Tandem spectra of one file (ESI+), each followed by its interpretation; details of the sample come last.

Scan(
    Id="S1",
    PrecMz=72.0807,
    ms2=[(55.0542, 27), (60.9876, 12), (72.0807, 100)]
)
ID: The ion is C4H10N+. A better scan would help confirm this. Retention time: 66 s. CE 50.
Peak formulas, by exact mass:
m/z 72.0807 C4H10N+ precursor
m/z 55.0542 C4H7+ loss of NH3

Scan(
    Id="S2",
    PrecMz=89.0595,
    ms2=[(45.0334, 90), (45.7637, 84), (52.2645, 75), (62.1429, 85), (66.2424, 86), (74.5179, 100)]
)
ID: The ion is C4H9O2+. A better scan would help confirm this. Much of the strong signal is not assigned to this ion. Retention time: 66 s. CE 50.

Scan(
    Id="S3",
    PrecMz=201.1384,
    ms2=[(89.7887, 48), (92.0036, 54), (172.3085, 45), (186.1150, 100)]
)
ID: The ion is C13H17N2+. A better scan would help confirm this. Much of the strong signal is not assigned to this ion. Retention time: 66 s. CE 50.

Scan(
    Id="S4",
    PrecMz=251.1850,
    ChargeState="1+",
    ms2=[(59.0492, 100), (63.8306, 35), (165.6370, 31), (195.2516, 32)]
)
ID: The ion is C12H27O5+. A better scan would help confirm this. Retention time: 66 s. CE 50.
Possible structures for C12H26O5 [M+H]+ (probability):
Tetrapropylene glycol, CC(O)COC(C)COC(C)COC(C)CO 30%
CC(O)COC(C)COCC(C)OCC(C)O 3%
not listed 67%
Peak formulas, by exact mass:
m/z 59.0492 C3H7O+

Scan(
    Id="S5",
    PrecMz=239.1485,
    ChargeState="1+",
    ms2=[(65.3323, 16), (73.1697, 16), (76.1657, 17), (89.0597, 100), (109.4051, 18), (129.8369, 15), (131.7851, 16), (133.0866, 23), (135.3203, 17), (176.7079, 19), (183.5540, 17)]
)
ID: Ion C10H23O6+, likely [M+H]+ of C10H22O6; structure open. Much of the strong signal is not assigned to this ion. Retention time: 67 s. CE 50.

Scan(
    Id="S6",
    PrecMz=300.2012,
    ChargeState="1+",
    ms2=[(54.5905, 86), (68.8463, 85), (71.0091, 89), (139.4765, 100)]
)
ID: Ion formula probably C12H30NO7+. A better scan would help confirm this. Much of the strong signal is not assigned to this ion. Retention time: 67 s. CE 50.

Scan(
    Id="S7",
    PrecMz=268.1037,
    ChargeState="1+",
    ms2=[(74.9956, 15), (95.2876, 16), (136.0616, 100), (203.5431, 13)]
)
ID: The ion is C10H14N5O4+. A better scan would help confirm this. Retention time: 67 s. CE 50.
Possible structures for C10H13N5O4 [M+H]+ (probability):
2-(hydroxymethyl)-5-(2-imino-1H-purin-9-yl)oxolane-3,4-diol, N=c1nc2c(c[nH]1)ncn2C1OC(CO)C(O)C1O 16%
Adenosine, Nc1ncnc2c1ncn2C1OC(CO)C(O)C1O 4%
2-(6-aminopurin-9-yl)oxane-3,4,5-triol, Nc1ncnc2c1ncn2C1OCC(O)C(O)C1O 4%
not listed 76%
Peak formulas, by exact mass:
m/z 136.0616 C5H6N5+

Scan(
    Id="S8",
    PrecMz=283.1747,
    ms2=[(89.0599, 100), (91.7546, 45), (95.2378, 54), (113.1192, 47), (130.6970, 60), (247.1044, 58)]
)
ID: Ion C12H27O7+, likely [M+H]+ of C12H26O7; structure open. Much of the strong signal is not assigned to this ion. Retention time: 67 s. CE 50.

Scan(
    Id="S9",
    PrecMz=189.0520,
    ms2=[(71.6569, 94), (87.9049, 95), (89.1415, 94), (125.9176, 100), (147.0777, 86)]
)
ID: The ion is C6H14KO4+. This ion alone may not settle the call. Much of the strong signal is not assigned to this ion. Retention time: 67 s. CE 50.

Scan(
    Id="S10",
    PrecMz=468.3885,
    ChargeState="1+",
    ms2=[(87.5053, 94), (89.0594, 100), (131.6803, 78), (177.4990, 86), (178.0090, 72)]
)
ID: Ion formula probably C24H54NO7+. A better scan would help confirm this. Much of the strong signal is not assigned to this ion. Retention time: 67 s. CE 50.

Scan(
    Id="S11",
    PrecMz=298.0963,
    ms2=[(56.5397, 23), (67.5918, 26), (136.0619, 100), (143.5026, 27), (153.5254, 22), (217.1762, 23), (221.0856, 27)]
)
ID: Ion C11H16N5O3S+, likely [M+H]+ of C11H15N5O3S; structure open. The spectrum may be mixed. Retention time: 67 s. CE 50.
Possible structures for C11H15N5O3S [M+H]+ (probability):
5'-methylthioadenosine, CSCC1OC(n2cnc3c(N)ncnc32)C(O)C1O 14%
not listed 86%
Peak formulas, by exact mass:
m/z 221.0856 C10H13N4S+ loss of CH3NO3
m/z 136.0619 C5H6N5+

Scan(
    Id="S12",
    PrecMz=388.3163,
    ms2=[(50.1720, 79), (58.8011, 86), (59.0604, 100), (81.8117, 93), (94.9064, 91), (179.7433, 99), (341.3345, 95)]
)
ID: Ion formula probably C20H42N3O4+. This ion alone may not settle the call. Much of the strong signal is not assigned to this ion. Retention time: 67 s. CE 50.

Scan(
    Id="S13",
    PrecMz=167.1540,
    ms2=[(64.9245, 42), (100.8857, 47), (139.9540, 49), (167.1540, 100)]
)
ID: Ion formula probably C10H19N2+. Much of the strong signal is not assigned to this ion. Retention time: 67 s. CE 50.

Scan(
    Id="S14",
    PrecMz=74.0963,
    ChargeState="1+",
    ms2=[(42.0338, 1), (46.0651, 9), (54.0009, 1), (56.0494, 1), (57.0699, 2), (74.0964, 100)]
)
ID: The ion is C4H12N+. Likely class: Organonitrogen compounds. Retention time: 68 s. CE 50.
Peak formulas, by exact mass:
m/z 74.0964 C4H12N+ precursor
m/z 57.0699 C4H9+ loss of NH3
m/z 46.0651 C2H8N+ loss of C2H4

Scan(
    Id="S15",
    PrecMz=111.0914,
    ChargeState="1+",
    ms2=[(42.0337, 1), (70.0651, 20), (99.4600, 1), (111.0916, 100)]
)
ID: The ion is C6H11N2+. A better scan would help confirm this. Retention time: 68 s. CE 50.
Peak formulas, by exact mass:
m/z 111.0916 C6H11N2+ precursor
m/z 70.0651 C4H8N+ loss of C2H3N
m/z 42.0337 C2H4N+ loss of C4H7N

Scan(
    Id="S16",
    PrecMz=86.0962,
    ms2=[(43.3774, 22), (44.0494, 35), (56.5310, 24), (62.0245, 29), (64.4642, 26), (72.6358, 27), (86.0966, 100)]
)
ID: The ion is C5H12N+. Possibly formed in the source. Retention time: 68 s. CE 50.

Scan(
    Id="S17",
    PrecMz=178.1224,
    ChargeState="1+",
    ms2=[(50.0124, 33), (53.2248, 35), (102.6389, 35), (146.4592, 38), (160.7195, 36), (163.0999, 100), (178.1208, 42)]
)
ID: The ion is C11H16NO+. A better scan would help confirm this. Much of the strong signal is not assigned to this ion. Retention time: 68 s. CE 50.

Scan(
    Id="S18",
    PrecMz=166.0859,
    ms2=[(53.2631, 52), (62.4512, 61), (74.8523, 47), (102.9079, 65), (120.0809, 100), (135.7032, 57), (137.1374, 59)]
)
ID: Ion C9H12NO2+, likely [M+H]+ of C9H11NO2; structure open. Much of the strong signal is not assigned to this ion. Retention time: 68 s. CE 50.

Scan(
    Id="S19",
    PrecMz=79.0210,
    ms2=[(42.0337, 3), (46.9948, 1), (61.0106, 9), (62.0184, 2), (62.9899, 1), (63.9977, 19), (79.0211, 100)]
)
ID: Likely Dimethyl sulfoxide, C[S+](C)[O-] (C2H6OS, [M+H]+). Retention time: 69 s. CE 50.
Possible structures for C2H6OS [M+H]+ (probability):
Dimethyl sulfoxide, C[S+](C)[O-] 77%
not listed 23%
Peak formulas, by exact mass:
m/z 79.0211 C2H7OS+ precursor
m/z 61.0106 C2H5S+ loss of H2O

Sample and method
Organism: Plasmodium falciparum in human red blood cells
Acquired on: Thermo Orbitrap Exploris 240
Dose: 41 µM
Strain: PfD7-GFP
Material: red blood cells
Health: infected
Time: 12 h
This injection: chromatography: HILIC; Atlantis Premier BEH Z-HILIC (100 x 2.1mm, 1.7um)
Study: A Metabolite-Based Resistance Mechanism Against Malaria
